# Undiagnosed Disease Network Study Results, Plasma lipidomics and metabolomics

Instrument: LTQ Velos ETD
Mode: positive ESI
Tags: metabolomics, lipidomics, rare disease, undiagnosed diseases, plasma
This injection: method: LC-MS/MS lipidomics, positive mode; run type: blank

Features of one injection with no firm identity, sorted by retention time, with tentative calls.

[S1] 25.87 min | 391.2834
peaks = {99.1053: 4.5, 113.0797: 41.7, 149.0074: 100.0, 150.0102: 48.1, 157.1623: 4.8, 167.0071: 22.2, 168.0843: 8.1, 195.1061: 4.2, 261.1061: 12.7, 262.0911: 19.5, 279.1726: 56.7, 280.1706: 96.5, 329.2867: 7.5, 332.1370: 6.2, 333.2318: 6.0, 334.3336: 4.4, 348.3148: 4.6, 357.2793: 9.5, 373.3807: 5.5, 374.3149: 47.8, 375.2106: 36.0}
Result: Ion formula C24H39O4+; adduct and structure open. This scan alone may not settle the call. Some main peaks are unassigned, so the spectrum may be mixed.

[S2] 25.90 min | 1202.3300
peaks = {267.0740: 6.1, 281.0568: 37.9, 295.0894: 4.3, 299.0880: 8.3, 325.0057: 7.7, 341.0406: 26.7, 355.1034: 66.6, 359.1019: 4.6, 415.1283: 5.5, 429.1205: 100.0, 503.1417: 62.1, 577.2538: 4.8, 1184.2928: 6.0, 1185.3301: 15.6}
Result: Reads as siloxane background ion. This scan alone may not settle the call. Estimated probability 0.93.

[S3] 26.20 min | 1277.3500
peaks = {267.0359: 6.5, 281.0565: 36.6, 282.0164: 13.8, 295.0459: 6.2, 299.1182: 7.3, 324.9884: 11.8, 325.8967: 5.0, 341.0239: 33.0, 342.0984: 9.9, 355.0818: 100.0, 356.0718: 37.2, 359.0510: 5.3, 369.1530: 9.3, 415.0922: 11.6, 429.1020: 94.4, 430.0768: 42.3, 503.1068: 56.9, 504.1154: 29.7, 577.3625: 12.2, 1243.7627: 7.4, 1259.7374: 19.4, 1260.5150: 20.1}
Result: Reads as siloxane background ion. This scan alone may not settle the call. Estimated probability 0.93.

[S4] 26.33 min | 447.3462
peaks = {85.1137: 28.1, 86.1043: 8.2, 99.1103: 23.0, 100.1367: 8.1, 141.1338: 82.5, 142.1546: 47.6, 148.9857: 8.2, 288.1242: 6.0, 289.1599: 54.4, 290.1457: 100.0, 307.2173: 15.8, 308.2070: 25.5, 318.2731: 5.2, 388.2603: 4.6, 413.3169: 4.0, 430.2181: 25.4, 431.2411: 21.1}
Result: Ion formula probably C28H47O4+. This scan alone may not settle the call. Some main peaks are unassigned, so the spectrum may be mixed.

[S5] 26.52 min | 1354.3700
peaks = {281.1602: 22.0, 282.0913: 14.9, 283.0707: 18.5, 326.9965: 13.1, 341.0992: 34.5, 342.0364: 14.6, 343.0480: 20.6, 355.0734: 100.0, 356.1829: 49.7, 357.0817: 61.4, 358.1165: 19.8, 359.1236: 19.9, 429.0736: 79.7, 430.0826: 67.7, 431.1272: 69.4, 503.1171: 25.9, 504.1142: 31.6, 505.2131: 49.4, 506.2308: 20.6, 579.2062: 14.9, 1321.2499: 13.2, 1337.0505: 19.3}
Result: Reads as siloxane background ion. This scan alone may not settle the call. Estimated probability 0.93.

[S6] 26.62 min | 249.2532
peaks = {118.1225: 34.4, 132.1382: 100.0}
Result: Small ions: 132.1382 C7H18NO+, 118.1225 C6H16NO+.

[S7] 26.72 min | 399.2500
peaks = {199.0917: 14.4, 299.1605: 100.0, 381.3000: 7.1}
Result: Tentatively Tri(butoxyethyl)phosphate, CCCCOC(C)OP(=O)(OC(C)OCCCC)OC(C)OCCCC (C18H39O7P, [M+H]+). Estimated probability 0.57.
Candidates for C18H39O7P [M+H]+, with the chance of each: 57% Tri(butoxyethyl)phosphate, CCCCOC(C)OP(=O)(OC(C)OCCCC)OC(C)OCCCC; 43% not listed
Assigned peaks: 299.1605 C12H28O6P+

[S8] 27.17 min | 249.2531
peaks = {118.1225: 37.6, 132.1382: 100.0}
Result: Small ions: 132.1382 C7H18NO+, 118.1225 C6H16NO+.

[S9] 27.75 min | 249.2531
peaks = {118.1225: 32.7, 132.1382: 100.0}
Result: Small ions: 132.1382 C7H18NO+, 118.1225 C6H16NO+.

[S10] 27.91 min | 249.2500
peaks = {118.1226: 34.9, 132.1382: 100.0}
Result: Unassigned.

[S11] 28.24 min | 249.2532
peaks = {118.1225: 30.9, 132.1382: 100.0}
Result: Small ions: 132.1382 C7H18NO+, 118.1225 C6H16NO+.

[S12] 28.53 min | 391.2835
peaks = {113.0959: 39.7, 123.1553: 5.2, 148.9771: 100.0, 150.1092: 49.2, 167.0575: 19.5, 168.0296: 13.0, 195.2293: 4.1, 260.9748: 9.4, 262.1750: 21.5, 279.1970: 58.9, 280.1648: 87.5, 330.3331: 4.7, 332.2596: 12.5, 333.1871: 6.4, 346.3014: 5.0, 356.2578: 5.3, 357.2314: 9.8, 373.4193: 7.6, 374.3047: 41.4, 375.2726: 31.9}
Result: Ion formula probably C24H39O4+. This scan alone may not settle the call.

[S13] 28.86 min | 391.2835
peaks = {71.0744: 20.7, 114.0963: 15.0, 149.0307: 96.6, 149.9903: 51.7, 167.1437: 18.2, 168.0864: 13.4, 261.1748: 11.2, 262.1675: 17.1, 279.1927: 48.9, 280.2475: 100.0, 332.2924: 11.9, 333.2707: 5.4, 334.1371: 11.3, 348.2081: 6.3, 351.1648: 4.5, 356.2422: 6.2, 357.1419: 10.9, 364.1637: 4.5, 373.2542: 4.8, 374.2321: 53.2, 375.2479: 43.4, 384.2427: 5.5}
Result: Ion formula probably C24H39O4+. This scan alone may not settle the call. Some main peaks are unassigned, so the spectrum may be mixed.

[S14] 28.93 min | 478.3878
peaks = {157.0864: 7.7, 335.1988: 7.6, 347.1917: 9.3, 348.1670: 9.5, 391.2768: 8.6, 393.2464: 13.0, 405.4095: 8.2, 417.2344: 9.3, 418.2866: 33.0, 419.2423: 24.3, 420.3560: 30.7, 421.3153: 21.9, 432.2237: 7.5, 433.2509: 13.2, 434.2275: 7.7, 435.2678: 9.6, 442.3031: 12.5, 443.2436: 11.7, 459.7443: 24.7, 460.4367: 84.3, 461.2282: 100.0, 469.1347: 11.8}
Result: Ion formula probably C29H52NO4+. This scan alone may not settle the call.

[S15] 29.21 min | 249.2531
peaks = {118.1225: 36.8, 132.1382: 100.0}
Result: Small ions: 132.1382 C7H18NO+, 118.1225 C6H16NO+.
